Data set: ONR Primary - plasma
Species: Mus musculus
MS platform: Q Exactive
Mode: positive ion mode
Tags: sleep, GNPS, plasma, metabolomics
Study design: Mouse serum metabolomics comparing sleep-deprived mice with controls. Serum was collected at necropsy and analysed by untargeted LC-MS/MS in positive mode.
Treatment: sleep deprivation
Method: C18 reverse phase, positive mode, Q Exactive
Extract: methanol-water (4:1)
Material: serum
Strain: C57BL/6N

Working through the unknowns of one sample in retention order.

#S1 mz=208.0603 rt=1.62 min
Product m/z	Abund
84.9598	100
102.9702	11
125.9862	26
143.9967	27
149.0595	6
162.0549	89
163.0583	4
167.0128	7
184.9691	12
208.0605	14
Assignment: Reads as calcium adduct ion (CaC4H14N3O4+).

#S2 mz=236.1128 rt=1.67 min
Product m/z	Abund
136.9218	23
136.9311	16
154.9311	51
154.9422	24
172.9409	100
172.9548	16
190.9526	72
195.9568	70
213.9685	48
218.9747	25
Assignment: Likely inorganic or metal-containing ion.

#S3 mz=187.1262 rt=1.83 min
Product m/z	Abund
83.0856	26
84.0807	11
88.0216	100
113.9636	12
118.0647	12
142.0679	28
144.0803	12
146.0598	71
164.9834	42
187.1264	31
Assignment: Tentative composition C9H19N2S+. This spectrum alone may not be enough to confirm it.
Chance of each structure for C9H18N2S [M+H]+: 41% 3-cyclohexyl-1,1-dimethylthiourea, CN(C)C(=S)NC1CCCCC1; 59% not listed
Peak assignments: m/z 83.0856 C6H11+ (C3H8N2S lost); m/z 84.0807 C5H10N+ (C4H9NS lost); m/z 88.0216 C3H6NS+ (C6H13N lost); m/z 142.0679 C7H12NS+ (C2H7N lost); m/z 187.1264 C9H19N2S+ precursor

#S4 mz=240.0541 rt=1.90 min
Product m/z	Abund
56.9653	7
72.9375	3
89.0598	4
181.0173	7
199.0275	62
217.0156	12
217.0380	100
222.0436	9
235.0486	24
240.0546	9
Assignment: Likely metal adduct ion.

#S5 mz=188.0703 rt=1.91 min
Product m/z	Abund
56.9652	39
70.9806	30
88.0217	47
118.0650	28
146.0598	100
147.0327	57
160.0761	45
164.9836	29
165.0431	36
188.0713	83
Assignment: The ion is C11H10NO2+.

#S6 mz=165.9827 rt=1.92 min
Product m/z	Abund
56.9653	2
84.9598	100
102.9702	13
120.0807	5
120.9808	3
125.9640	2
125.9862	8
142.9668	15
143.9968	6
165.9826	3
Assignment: Likely inorganic or metal-containing ion.

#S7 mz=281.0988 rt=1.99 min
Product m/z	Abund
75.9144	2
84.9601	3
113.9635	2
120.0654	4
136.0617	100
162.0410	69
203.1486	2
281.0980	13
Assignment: [M+H]+ of C10H12N6O4; best candidate, uncertain: 3-hydroxy-2-(7H-purin-6-ylcarbamoylamino)butanoic acid, CC(O)C(NC(=O)Nc1ncnc2nc[nH]c12)C(=O)O.
Chance of each structure for C10H12N6O4 [M+H]+: 66% 3-hydroxy-2-(7H-purin-6-ylcarbamoylamino)butanoic acid, CC(O)C(NC(=O)Nc1ncnc2nc[nH]c12)C(=O)O; 34% not listed
Peak assignments: m/z 120.0654 C4H10NO3+ (C6H3N5O lost); m/z 136.0617 C5H6N5+ (C5H7NO4 lost); m/z 162.0410 C6H4N5O+ (C4H9NO3 lost); m/z 281.0980 C10H13N6O4+ precursor

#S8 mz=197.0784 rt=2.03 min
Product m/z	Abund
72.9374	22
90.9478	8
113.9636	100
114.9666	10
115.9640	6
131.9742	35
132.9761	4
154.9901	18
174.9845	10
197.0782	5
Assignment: Likely inorganic or metal-containing ion.

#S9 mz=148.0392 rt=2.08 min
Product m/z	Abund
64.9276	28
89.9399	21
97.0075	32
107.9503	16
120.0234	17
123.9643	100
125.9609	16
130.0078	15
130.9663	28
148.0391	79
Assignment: Tentative composition C8H6NO2+. Some main peaks are unassigned, so the spectrum may be mixed.

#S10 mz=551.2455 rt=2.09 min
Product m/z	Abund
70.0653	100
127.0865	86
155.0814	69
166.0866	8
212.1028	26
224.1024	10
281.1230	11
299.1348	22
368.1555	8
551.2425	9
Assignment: Small ions: 166.0866 C9H12NO2+, 155.0814 C7H11N2O2+, 127.0865 C6H11N2O+, 70.0653 C4H8N+. Often a marker: 70.0653 (proline immonium); isomers are possible. Ranked ion formulas (unconfirmed): C24H35N6O9+ (score 0.11, explains 87%).

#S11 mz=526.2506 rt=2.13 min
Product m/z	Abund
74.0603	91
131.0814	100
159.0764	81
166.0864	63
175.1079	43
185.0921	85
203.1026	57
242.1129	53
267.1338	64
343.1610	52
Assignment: Small ions: 166.0864 C9H12NO2+, 159.0764 C6H11N2O3+, 131.0814 C5H11N2O2+, 74.0603 C3H8NO+. Ranked ion formulas (unconfirmed): C23H36N5O9+ (score 0.42, explains 100%).

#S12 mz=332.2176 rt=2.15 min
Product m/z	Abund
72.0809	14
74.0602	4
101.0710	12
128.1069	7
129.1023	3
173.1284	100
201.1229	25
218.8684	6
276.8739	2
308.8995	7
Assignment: Likely formula C15H29N3O5 ([M+H]+, ion C15H30N3O5+). Class: Carboxylic acids and derivatives.
Chance of each structure for C15H29N3O5 [M+H]+: 21% Thr-Val-Leu, CC(C)CC(NC(=O)C(NC(=O)C(N)C(C)O)C(C)C)C(=O)O; 9% Thr-Val-Ile, CCC(C)C(NC(=O)C(NC(=O)C(N)C(C)O)C(C)C)C(=O)O; 70% not listed
Peak assignments: m/z 72.0809 C4H10N+; m/z 101.0710 C4H9N2O+; m/z 128.1069 C7H14NO+; m/z 173.1284 C8H17N2O2+ (C7H13NO3 lost); m/z 201.1229 C9H17N2O3+ (C6H13NO2 lost)

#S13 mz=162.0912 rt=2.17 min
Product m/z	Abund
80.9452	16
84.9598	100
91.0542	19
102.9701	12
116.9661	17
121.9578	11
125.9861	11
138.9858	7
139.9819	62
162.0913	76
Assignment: The ion is C10H12NO+. May be an in-source fragment. Some main peaks are unassigned, so the spectrum may be mixed.

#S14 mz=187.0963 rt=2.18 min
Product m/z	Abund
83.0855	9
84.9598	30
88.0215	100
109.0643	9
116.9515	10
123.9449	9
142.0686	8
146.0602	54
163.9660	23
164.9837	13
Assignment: Tentative composition C9H15O4+. This spectrum alone may not be enough to confirm it. Some main peaks are unassigned, so the spectrum may be mixed.

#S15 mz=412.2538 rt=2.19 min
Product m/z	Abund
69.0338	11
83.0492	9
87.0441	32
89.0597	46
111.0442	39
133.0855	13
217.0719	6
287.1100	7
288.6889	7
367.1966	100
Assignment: Mass differences fit C2H7N to 367.1966. Ranked ion formulas (unconfirmed): C18H38NO9+ (score 0.84, explains 84%). Under C18H38NO9+: fragments: 367.1966 C16H31O9+, 133.0855 C6H13O3+, 111.0442 C6H7O2+, 89.0597 C4H9O2+, 87.0441 C4H7O2+, 83.0492 C5H7O+, 69.0338 C4H5O+.

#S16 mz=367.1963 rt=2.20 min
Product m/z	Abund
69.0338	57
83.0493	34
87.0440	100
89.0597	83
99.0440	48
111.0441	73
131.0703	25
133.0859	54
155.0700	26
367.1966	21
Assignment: Likely formula C16H30O9 ([M+H]+, ion C16H31O9+).
Chance of each structure for C16H30O9 [M+H]+: 40% OCCOCCOCCOC=COC=COCCOCCOCCO; 6% OCCOCCOCCOC1COC2C(OCCOCCO)COC12 (in silico); 54% not listed
Peak assignments: m/z 69.0338 C4H5O+; m/z 83.0493 C5H7O+; m/z 87.0440 C4H7O2+; m/z 89.0597 C4H9O2+; m/z 99.0440 C5H7O2+; m/z 111.0441 C6H7O2+; m/z 131.0703 C6H11O3+; m/z 133.0859 C6H13O3+; m/z 155.0700 C8H11O3+; m/z 367.1966 C16H31O9+ precursor

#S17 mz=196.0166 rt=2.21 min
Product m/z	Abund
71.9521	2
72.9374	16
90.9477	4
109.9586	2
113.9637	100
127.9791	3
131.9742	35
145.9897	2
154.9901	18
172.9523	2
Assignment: Likely inorganic or metal-containing ion.

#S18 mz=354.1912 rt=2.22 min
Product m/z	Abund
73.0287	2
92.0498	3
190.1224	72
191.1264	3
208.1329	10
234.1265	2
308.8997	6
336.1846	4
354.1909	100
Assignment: Mass differences fit C6H10O4 to 208.1329. Ranked ion formulas (unconfirmed): C18H28NO6+ (score 0.64, explains 67%). Under C18H28NO6+: peaks explained: 208.1329 C12H18NO2+, 190.1224 C12H16NO+.

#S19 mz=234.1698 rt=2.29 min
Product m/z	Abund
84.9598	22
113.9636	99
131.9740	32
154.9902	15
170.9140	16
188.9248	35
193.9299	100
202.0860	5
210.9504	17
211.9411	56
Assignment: Likely inorganic or metal-containing ion.

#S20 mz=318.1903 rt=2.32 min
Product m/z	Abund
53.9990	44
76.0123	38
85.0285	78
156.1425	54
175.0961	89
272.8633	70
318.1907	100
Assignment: Tentative composition C15H28NO6+. This scan alone may not settle the call.

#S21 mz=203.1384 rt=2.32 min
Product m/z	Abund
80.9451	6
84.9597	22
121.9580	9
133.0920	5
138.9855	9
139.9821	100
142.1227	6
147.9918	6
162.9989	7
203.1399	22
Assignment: Tentative composition C9H19N2O3+. This spectrum alone may not be enough to confirm it. Some main peaks are unassigned, so the spectrum may be mixed.

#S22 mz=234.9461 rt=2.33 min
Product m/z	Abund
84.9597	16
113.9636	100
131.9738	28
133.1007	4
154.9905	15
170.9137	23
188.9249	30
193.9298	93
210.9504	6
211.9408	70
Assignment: Likely inorganic or metal-containing ion.

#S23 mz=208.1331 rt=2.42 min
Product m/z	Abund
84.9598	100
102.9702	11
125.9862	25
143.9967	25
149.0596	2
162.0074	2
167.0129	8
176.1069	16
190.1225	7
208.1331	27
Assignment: The ion is C12H18NO2+. This scan alone may not settle the call. Some main peaks are unassigned, so the spectrum may be mixed.

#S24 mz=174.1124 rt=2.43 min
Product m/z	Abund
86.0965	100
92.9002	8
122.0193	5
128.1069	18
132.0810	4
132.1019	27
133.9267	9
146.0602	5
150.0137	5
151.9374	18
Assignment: Likely formula C8H15NO3 ([M+H]+, ion C8H16NO3+). Class: Carboxylic acids and derivatives. This scan alone may not settle the call.
Chance of each structure for C8H15NO3 [M+H]+: 32% N-acetyl-l-leucine, CC(=O)NC(CC(C)C)C(=O)O; 18% N-Acetyl-allo-isoleucine, CCC(C)C(NC(C)=O)C(=O)O; 6% N-acetyl-d-norleucine, CCCCC(NC(C)=O)C(=O)O; 44% not listed
Peak assignments: m/z 86.0965 C5H12N+ (C3H4O3 lost); m/z 128.1069 C7H14NO+ (CH2O2 lost); m/z 132.1019 C6H14NO2+ (C2H2O lost)

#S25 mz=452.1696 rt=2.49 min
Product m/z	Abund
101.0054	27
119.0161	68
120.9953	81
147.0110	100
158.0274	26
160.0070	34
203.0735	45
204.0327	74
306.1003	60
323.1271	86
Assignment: Mass differences fit C5H7NO3 to 323.1271. Ranked ion formulas (unconfirmed): C17H30N3O9S+ (score 0.67, explains 95%). The first would be C17H29N3O9S as [M+H]+. Under C17H30N3O9S+: assigned ions: 323.1271 C12H23N2O6S+, 306.1003 C12H20NO6S+, 204.0327 C7H10NO4S+, 203.0735 C9H15O3S+, 160.0070 C5H6NO3S+, 158.0274 C6H8NO2S+, 147.0110 C5H7O3S+, 120.9953 C3H5O3S+, 119.0161 C4H7O2S+, 101.0054 C4H5OS+.

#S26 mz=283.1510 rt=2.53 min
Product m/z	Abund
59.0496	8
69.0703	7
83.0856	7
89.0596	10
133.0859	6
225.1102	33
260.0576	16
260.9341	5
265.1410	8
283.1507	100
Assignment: Mass differences fit H2O to 265.1410. Small ions: 133.0859 C6H13O3+, 89.0596 C4H9O2+, 83.0856 C6H11+, 69.0703 C5H9+, 59.0496 C3H7O+. Often a marker: 133.0859 (polyethylene glycol unit), 89.0596 (polyethylene glycol unit); isomers are possible.

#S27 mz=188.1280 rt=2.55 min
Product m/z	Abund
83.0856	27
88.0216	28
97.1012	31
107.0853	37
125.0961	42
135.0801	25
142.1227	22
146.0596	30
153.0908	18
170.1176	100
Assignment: [M+H]+ of C9H17NO3; best candidate, uncertain: 9-amino-9-oxononanoic acid, NC(=O)CCCCCCCC(=O)O. Class: Fatty Acyls.
Chance of each structure for C9H17NO3 [M+H]+: 50% 9-amino-9-oxononanoic acid, NC(=O)CCCCCCCC(=O)O; 7% 8-amino-7-oxononanoic acid, CC(N)C(=O)CCCCCC(=O)O; 5% 8-amino-2-methyl-8-oxooctanoic acid, CC(CCCCCC(N)=O)C(=O)O; 38% not listed
Peak assignments: m/z 83.0856 C6H11+ (C3H7NO3 lost); m/z 97.1012 C7H13+ (C2H5NO3 lost); m/z 107.0853 C8H11+ (CH7NO3 lost); m/z 125.0961 C8H13O+ (CH5NO2 lost); m/z 135.0801 C9H11O+ (2 H2O + NH3 lost); m/z 142.1227 C8H16NO+ (CH2O2 lost); m/z 153.0908 C9H13O2+ (H2O + NH3 lost); m/z 170.1176 C9H16NO2+ (H2O lost)

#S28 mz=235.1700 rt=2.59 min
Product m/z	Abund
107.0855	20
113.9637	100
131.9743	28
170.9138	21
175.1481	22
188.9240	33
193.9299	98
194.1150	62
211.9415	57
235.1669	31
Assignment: Mass differences fit C2H4O2 to 175.1481. Small ions: 107.0855 C8H11+.

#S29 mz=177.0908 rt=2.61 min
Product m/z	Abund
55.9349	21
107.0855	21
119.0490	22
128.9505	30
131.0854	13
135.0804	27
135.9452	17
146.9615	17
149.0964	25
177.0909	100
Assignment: The ion is C11H13O2+. This ion alone may not settle the call.

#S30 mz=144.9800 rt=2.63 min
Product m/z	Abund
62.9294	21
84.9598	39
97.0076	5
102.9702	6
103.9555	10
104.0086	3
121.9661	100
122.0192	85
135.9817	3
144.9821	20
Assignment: Likely inorganic or metal-containing ion.

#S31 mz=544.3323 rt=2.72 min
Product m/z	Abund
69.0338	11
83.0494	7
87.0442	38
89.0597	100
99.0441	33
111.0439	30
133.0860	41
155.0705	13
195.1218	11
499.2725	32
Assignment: Tentative composition C24H50NO12+.
Peak assignments: m/z 69.0338 C4H5O+; m/z 83.0494 C5H7O+; m/z 87.0442 C4H7O2+; m/z 89.0597 C4H9O2+; m/z 99.0441 C5H7O2+; m/z 111.0439 C6H7O2+; m/z 133.0860 C6H13O3+; m/z 155.0705 C8H11O3+; m/z 195.1218 C8H19O5+

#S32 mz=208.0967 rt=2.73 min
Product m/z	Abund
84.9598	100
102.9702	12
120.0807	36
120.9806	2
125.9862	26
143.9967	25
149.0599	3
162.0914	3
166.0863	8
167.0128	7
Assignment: The ion is C11H14NO3+. This scan alone may not settle the call. Some main peaks are unassigned, so the spectrum may be mixed.

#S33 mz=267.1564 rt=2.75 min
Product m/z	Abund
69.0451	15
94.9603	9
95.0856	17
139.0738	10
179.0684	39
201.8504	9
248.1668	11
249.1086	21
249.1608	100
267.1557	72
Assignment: The ion is C13H24NaO4+. This ion alone may not settle the call.

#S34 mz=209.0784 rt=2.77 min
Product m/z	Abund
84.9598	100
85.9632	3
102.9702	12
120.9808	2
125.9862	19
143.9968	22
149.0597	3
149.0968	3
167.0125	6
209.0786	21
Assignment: The ion is C9H14NaO4+. This ion alone may not settle the call. Some main peaks are unassigned, so the spectrum may be mixed.
